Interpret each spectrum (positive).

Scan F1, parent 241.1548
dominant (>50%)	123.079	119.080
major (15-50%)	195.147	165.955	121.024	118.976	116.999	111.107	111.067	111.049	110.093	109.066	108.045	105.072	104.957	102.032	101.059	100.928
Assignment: Ion formula probably C12H21N2O3+. This scan alone may not settle the call. Some main peaks are unassigned, so the spectrum may be mixed. tR 949 s.

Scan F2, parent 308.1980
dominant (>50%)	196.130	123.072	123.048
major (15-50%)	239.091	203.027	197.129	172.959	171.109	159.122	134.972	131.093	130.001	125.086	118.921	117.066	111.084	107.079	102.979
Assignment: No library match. No formula scored well. Fragments with one fitting formula: 117.066 C4H9N2O2+. tR 953 s.

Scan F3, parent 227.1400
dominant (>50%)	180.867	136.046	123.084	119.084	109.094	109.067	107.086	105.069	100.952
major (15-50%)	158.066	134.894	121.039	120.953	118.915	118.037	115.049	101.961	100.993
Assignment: Ion formula probably C11H19N2O3+. Some main peaks are unassigned, so the spectrum may be mixed. tR 945 s.

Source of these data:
Listed for the study as a whole: rat, mouse
MS platform: 6530 QTOF/MS
Preparation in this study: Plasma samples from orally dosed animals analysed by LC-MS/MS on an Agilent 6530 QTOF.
This injection: time: 2 h; material: plasma
Dataset: sildenafil oral dosing in vivo data at rat, mouse
Tags: sildenafil, in vivo, oral dosing, rat, mouse
